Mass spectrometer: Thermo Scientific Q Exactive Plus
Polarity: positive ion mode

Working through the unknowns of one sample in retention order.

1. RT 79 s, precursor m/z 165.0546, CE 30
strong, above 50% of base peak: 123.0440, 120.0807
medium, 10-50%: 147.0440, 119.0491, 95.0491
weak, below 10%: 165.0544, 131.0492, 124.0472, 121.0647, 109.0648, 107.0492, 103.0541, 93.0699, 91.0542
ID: Neutral losses: H2O to 147.0440, C2H2O to 123.0440, CH2O2 to 119.0491. Small ions: 123.0440 C7H7O2+, 103.0541 C8H7+, 95.0491 C6H7O+, 91.0542 C7H7+. No formula scored well. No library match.

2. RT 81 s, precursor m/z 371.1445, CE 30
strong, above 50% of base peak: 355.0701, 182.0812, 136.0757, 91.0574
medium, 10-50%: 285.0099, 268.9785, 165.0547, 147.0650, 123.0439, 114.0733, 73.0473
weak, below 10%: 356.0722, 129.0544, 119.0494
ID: Small ions: 136.0757 C8H10NO+, 129.0544 C6H9O3+, 123.0439 C7H7O2+. Commonly read as 136.0757 (tyrosine immonium), though other structures fit. No formula scored well. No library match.

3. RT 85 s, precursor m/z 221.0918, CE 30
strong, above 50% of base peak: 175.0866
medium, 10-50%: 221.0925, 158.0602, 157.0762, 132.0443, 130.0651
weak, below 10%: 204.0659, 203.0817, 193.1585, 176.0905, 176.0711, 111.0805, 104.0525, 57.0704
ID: Neutral losses: CH2O2 to 175.0866, CH2O2 + H2O to 157.0762. [M+H]+ of C11H12N2O3; best candidate, uncertain: Oxindolylalanine, NC(CC1C(=O)Nc2ccccc21)C(=O)O. Likely class: Indoles and derivatives.
Candidates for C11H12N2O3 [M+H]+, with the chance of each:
  0.63 Oxindolylalanine, NC(CC1C(=O)Nc2ccccc21)C(=O)O
  0.04 O=C(O)C1CC2c3ccccc3NOC2N1
  0.04 2-(3-amino-2-oxo-3,4-dihydro-1H-quinolin-4-yl)acetic acid, NC1C(=O)Nc2ccccc2C1CC(=O)O
  0.03 O=C(O)C1CC2(O)c3ccccc3NC2N1
  0.26 other

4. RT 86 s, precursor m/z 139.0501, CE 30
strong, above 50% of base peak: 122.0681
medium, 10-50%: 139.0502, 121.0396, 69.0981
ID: Neutral losses: H2O to 121.0396. C6H7N2O2+; most likely C6H6N2O2 as [M+H]+. No structure assigned. Some main peaks are unassigned, so the spectrum may be mixed.

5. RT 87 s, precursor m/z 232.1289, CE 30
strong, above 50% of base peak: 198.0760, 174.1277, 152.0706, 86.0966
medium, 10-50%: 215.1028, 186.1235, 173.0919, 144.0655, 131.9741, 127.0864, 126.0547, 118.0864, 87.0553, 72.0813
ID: Neutral losses: NH3 to 215.1028, CH2O2 to 186.1235. C9H18N3O4+; most likely C9H17N3O4 as [M+H]+. No structure assigned. Likely class: Carboxylic acids and derivatives.
Candidates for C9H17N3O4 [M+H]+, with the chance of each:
  0.32 Asn-Val, CC(C)C(NC(=O)C(N)CC(N)=O)C(=O)O
  0.68 other

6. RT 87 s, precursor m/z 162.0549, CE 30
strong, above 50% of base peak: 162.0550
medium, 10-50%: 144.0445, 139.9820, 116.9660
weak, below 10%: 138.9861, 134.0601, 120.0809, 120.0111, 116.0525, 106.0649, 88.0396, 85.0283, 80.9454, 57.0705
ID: Neutral losses: H2O to 144.0445, CO to 134.0601. The ion is C9H8NO2+. A better scan would help confirm this.

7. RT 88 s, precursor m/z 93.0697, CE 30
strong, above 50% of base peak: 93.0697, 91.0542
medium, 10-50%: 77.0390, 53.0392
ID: The ion is C7H9+.

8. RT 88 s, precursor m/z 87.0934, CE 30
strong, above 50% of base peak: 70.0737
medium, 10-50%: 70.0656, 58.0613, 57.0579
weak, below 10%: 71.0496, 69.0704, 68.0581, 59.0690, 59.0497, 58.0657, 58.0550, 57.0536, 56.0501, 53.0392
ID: Small ions: 70.0656 C4H8N+. Commonly read as 70.0656 (proline immonium), though other structures fit. No formula scored well. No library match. The spectrum may be mixed.

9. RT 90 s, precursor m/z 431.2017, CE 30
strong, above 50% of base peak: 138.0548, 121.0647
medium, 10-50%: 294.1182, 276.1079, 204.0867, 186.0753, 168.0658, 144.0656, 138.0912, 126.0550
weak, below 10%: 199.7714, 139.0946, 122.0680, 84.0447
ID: Small ions: 144.0656 C6H10NO3+, 138.0912 C8H12NO+, 138.0548 C7H8NO2+, 126.0550 C6H8NO2+, 121.0647 C8H9O+. Formula candidates: C19H31N2O9+, score 0.81. If right, neutral C19H30N2O9, [M+H]+. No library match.

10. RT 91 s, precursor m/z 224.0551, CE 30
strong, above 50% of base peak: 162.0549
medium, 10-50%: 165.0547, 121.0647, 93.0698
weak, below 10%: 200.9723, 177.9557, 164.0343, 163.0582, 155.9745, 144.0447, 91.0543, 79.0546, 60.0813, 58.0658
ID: C10H10NO5+; most likely C10H9NO5 as [M+H]+. No structure assigned. A better scan would help confirm this. The spectrum may be mixed.
Candidates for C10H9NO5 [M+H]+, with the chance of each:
  0.36 2,3-dihydro-3,5-dihydroxy-2-oxo-3-indoleacetic acid, O=C(O)CC1(O)C(=O)Nc2ccc(O)cc21
  0.04 CC1(OC(=O)O)CC2=CC(=O)C(=O)C=C2N1
  0.03 4,6-dihydroxy-2-oxo-1,3-dihydroquinoline-4-carboxylic acid, O=C1CC(O)(C(=O)O)c2cc(O)ccc2N1
  0.57 other

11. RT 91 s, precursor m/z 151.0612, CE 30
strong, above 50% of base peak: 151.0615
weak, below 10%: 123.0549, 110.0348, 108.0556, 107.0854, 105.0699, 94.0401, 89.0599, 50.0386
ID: Neutral losses: HNCO to 108.0556. The ion is C6H7N4O+.

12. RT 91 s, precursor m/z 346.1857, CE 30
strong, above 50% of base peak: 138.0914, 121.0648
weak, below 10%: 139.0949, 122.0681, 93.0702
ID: Tentative composition C16H28NO7+.

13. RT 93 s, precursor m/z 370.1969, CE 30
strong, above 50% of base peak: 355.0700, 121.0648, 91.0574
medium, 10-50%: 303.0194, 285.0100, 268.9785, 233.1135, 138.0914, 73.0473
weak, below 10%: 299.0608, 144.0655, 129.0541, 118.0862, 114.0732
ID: Tentative composition C17H28N3O6+. The call may need more than this one scan. Some main peaks are unassigned, so the spectrum may be mixed.

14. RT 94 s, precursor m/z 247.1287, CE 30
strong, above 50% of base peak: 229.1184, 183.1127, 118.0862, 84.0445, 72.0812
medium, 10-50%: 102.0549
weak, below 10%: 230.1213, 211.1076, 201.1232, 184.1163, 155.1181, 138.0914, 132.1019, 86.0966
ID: Neutral losses: H2O to 229.1184, CH2O2 + H2O to 183.1127, C5H7NO3 to 118.0862. [M+H]+ of C10H18N2O5; a weak lead is H-glu-val-oh, CC(C)C(NC(=O)C(N)CCC(=O)O)C(=O)O or something close to it. Likely class: Carboxylic acids and derivatives.
Candidates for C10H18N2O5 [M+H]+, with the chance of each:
  0.66 H-glu-val-oh, CC(C)C(NC(=O)C(N)CCC(=O)O)C(=O)O
  0.04 gamma-glutamylvaline, CC(C)C(NC(=O)CCC(N)C(=O)O)C(=O)O
  0.30 other

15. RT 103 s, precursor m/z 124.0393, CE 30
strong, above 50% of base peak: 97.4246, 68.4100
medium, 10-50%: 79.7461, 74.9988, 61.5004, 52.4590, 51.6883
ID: Tentative composition C6H6NO2+. Possibly formed in the source. Some main peaks are unassigned, so the spectrum may be mixed.
